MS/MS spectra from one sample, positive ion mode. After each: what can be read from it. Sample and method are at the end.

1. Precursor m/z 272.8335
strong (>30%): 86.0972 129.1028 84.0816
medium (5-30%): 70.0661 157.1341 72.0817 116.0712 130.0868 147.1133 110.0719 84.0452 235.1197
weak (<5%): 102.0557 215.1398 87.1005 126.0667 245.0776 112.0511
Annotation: Small ions: 72.0817 C4H10N+, 70.0661 C4H8N+. Possible markers: 70.0661 (proline immonium). Eluted at 459 s.

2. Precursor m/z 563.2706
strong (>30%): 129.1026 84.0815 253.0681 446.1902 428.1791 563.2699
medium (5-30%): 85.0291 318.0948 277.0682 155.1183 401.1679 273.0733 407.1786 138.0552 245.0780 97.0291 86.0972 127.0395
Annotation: Small ions: 97.0291 C5H5O2+, 86.0972 C5H12N+, 85.0291 C4H5O2+, 84.0815 C5H10N+. Possible markers: 84.0815 (lysine or pipecolate immonium). Eluted at 460 s.

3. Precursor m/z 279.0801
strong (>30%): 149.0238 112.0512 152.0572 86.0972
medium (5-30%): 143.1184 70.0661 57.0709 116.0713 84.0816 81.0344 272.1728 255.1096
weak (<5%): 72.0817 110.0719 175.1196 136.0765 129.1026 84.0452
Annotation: Small ions: 112.0512 C4H6N3O+, 84.0816 C5H10N+, 81.0344 C5H5O+, 70.0661 C4H8N+, 57.0709 C4H9+. Eluted at 459 s.

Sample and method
Sample origin: Mus musculus
Mass spectrometer: Q-Exactive
Study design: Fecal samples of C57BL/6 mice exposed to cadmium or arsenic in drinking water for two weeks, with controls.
Medium: drinking water
Time: 2 weeks exposure
Material: feces
Method: nanoLC Q-Exactive positive DDA
Strain: C57BL/6
Project: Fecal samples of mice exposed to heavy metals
